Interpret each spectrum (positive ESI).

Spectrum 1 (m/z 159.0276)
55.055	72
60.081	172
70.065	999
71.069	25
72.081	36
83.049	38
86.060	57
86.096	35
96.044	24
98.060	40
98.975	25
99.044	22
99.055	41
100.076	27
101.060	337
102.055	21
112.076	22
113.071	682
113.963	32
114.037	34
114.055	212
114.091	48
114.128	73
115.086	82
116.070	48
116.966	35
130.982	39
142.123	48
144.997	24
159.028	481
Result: Composition C5H4N4NaO+; not identified further. May be an in-source fragment. Much of the strong signal is not assigned to this ion. Observed at 0.4 min.

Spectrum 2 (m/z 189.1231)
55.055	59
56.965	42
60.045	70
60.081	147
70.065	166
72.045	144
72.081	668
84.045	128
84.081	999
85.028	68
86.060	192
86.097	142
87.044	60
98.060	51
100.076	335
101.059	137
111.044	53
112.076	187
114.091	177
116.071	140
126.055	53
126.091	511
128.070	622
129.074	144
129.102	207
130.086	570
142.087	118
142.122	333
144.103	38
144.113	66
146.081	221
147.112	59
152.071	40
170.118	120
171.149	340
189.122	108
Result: C8H17N2O3+; most likely C8H16N2O3 as [M+H]+. No structure assigned. Observed at 0.4 min.
Chance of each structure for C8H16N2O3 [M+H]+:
- 0.11 N-alpha-acetyllysine, CC(=O)NC(CCCCN)C(=O)O
- 0.89 other
Annotated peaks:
- 55.055 C4H7+
- 60.045 C2H6NO+
- 60.081 C3H10N+
- 70.065 C4H8N+
- 72.045 C3H6NO+
- 72.081 C4H10N+
- 84.045 C4H6NO+
- 84.081 C5H10N+
- 85.028 C4H5O2+
- 86.060 C4H8NO+
- 86.097 C5H12N+
- 87.044 C4H7O2+
- 98.060 C5H8NO+ (C3H9NO2 lost)
- 100.076 C5H10NO+ (C3H7NO2 lost)
- 101.059 C5H9O2+ (C3H8N2O lost)
- 111.044 C6H7O2+ (C2H10N2O lost)
- 112.076 C6H10NO+ (C2H7NO2 lost)
- 114.091 C6H12NO+ (C2H5NO2 lost)
- 116.071 C5H10NO2+ (C3H7NO lost)
- 126.055 C6H8NO2+ (C2H9NO lost)
- 126.091 C7H12NO+ (CH5NO2 lost)
- 128.070 C6H10NO2+ (C2H7NO lost)
- 129.102 C6H13N2O+ (C2H4O2 lost)
- 130.086 C6H12NO2+ (C2H5NO lost)
- 142.087 C7H12NO2+ (CH5NO lost)
- 146.081 C6H12NO3+ (C2H5N lost)
- 147.112 C6H15N2O2+ (C2H2O lost)
- 189.122 precursor

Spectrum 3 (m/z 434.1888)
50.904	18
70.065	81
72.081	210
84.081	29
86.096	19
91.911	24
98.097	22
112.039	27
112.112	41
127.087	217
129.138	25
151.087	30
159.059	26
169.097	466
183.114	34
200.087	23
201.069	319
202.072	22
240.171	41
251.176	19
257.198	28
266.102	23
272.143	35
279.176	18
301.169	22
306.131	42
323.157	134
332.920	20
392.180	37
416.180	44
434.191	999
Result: C17H32N5O4S2+; most likely C17H31N5O4S2 as [M+H]+. No structure assigned. Likely class: Carboxylic acids and derivatives. Observed at 0.4 min.
Annotated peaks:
- 70.065 C4H8N+
- 72.081 C4H10N+
- 84.081 C5H10N+
- 98.097 C6H12N+
- 112.039 C5H6NO2+
- 112.112 C7H14N+
- 127.087 C6H11N2O+
- 129.138 C7H17N2+
- 151.087 C8H11N2O+
- 159.059 C6H11N2OS+
- 169.097 C8H13N2O2+
- 183.114 C9H15N2O2+
- 240.171 C12H22N3O2+
- 251.176 C14H23N2O2+
- 272.143 C12H22N3O2S+
- 301.169 C13H25N4O2S+
- 306.131 C12H24N3O2S2+
- 323.157 C12H27N4O2S2+
- 416.180 C17H30N5O3S2+ (H2O lost)
- 434.191 precursor

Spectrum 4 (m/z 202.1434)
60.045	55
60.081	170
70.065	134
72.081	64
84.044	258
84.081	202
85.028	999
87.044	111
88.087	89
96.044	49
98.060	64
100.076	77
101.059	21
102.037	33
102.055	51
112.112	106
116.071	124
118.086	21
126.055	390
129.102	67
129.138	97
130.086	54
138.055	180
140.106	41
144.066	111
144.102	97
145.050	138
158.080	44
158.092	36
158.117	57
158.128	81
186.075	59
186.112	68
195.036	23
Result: Tentative composition C10H20NO3+. Observed at 0.4 min.
Annotated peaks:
- 60.045 C2H6NO+
- 60.081 C3H10N+
- 70.065 C4H8N+
- 72.081 C4H10N+
- 84.044 C4H6NO+
- 84.081 C5H10N+
- 85.028 C4H5O2+
- 87.044 C4H7O2+
- 96.044 C5H6NO+
- 98.060 C5H8NO+
- 100.076 C5H10NO+
- 102.055 C4H8NO2+
- 112.112 C7H14N+ (C3H6O3 lost)
- 116.071 C5H10NO2+ (C5H10O lost)
- 130.086 C6H12NO2+ (C4H8O lost)
- 140.106 C8H14NO+ (C2H6O2 lost)
- 144.066 C6H10NO3+ (C4H10 lost)
- 144.102 C7H14NO2+ (C3H6O lost)
- 158.080 C7H12NO3+ (C3H8 lost)
- 158.117 C8H16NO2+ (C2H4O lost)
- 186.112 C9H16NO3+ (CH4 lost)

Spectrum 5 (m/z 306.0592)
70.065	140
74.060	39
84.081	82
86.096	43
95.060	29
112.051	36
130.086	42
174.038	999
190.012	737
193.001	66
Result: Tentative composition C10H13KN5O4+. This ion alone may not settle the call. Observed at 0.4 min.
Annotated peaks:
- 70.065 C4H8N+
- 84.081 C5H10N+
- 130.086 C6H12NO2+
- 193.001 C6H6KN2O3+

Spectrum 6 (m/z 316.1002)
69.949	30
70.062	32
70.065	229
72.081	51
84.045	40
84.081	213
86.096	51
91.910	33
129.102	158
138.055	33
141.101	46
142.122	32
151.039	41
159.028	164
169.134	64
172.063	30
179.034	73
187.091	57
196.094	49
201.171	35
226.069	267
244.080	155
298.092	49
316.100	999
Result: Likely N-Acetylmuramic Acid, CC(=O)NC1C(O)OC(CO)C(O)C1OC(C)C(=O)O or a close isomer (C11H19NO8, [M+Na]+). Likely class: Organooxygen compounds. Observed at 0.4 min.
Chance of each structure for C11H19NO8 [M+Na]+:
- 0.60 N-Acetylmuramic Acid, CC(=O)NC1C(O)OC(CO)C(O)C1OC(C)C(=O)O
- 0.04 CC(=O)NC1C(O)OC(CO)C(O)C1OCCC(=O)O
- 0.36 other
Annotated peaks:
- 70.065 C4H8N+
- 72.081 C4H10N+
- 84.045 C4H6NO+
- 84.081 C5H10N+
- 86.096 C5H12N+
- 138.055 C7H8NO2+
- 142.122 C8H16NO+
- 151.039 C8H7O3+
- 179.034 C9H7O4+
- 196.094 C8H15NNaO3+
- 226.069 C8H13NNaO5+ (C3H6O3 lost)
- 244.080 C8H15NNaO6+ (C3H4O2 lost)
- 316.100 precursor

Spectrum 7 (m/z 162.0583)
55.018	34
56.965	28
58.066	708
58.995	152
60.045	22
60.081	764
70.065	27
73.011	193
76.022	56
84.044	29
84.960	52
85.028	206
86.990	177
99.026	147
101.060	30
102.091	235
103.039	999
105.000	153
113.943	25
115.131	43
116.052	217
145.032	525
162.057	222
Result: C6H12NO2S+; most likely C6H11NO2S as [M+H]+. No structure assigned. Likely class: Carboxylic acids and derivatives. Observed at 0.4 min.
Chance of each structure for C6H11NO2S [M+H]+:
- 0.13 CC1(C)NC(C(=O)O)CS1
- 0.12 2-ethyl-1,3-thiazolidine-4-carboxylic acid, CCC1NC(C(=O)O)CS1
- 0.75 other
Annotated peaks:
- 58.066 C3H8N+
- 58.995 C2H3S+
- 60.081 C3H10N+
- 73.011 C3H5S+ (C3H7NO2 lost)
- 76.022 C2H6NS+ (C4H6O2 lost)
- 85.028 C4H5O2+ (C2H7NS lost)
- 86.990 C3H3OS+ (C3H9NO lost)
- 99.026 C5H7S+ (CH5NO2 lost)
- 102.091 C5H12NO+ (COS lost)
- 105.000 C3H5O2S+ (C3H7N lost)
- 116.052 C5H10NS+ (CH2O2 lost)
- 145.032 C6H9O2S+ (NH3 lost)
- 162.057 precursor

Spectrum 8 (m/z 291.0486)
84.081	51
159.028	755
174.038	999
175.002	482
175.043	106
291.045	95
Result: Low-mass fragments fit 84.081 C5H10N+. Ranked ion formulas (unconfirmed): C8H12N4O6P+ (85% of fragment height). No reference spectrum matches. Observed at 0.4 min.

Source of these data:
Species: Rattus norvegicus
Acquired on: Q Exactive
Preparation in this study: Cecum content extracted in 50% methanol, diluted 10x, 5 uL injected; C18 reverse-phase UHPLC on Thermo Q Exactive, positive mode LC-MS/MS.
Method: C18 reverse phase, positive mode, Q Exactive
Extract: 50% MeOH
Setting: site NY
Material: cecum
Data set: CMI - SEED - Cecum Metabolomics
